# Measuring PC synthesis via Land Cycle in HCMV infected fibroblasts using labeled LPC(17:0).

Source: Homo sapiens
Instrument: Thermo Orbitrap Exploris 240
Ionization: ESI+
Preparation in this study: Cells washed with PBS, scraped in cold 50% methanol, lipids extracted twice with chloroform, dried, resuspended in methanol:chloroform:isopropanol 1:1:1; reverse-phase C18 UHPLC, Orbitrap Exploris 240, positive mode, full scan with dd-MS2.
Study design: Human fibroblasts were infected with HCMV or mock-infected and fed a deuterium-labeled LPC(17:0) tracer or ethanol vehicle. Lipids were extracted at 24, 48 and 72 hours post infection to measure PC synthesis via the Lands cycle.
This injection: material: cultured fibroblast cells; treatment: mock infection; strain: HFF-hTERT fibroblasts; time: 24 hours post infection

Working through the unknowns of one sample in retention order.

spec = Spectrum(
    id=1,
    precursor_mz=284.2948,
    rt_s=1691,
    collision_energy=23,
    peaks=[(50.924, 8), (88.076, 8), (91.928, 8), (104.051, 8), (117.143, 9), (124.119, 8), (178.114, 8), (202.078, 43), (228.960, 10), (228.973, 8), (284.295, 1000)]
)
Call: Tentative composition C18H38NO+.

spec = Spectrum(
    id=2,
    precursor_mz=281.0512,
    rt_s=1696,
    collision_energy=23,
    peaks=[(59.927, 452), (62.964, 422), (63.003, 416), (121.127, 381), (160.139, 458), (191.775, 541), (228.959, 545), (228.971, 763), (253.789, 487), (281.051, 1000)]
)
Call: Reads as inorganic or metal-containing ion.

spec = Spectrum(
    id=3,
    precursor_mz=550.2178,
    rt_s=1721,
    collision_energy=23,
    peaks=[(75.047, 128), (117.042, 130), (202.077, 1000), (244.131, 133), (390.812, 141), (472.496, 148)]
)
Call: Formula candidates: C27H37NO9P+, score 0.19.

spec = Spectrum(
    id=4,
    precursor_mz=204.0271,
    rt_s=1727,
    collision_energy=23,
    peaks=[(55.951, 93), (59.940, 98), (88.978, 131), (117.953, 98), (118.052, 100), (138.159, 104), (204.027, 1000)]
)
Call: Reads as inorganic or metal-containing ion. The spectrum may be mixed.

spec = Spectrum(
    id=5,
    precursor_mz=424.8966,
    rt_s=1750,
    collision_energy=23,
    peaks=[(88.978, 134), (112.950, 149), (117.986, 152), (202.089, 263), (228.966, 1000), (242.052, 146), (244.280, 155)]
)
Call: Reads as inorganic or metal-containing ion. The spectrum may be mixed.

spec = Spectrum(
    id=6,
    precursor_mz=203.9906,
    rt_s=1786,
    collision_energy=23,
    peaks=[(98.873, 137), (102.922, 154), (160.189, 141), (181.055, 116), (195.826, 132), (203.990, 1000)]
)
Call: Reads as inorganic or metal-containing ion. The spectrum may be mixed.

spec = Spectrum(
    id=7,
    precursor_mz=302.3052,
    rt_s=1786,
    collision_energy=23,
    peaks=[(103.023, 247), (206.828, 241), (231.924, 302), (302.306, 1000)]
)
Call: The ion is C18H40NO2+.

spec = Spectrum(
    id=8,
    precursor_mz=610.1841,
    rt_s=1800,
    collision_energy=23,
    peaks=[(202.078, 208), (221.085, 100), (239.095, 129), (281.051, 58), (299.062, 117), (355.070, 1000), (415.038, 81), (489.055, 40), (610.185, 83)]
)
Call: Reads as siloxane background ion.

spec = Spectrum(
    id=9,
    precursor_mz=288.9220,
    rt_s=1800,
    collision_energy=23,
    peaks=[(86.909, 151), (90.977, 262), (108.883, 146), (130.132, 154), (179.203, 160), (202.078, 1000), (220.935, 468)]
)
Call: Reads as inorganic or metal-containing ion. This scan alone may not settle the call.
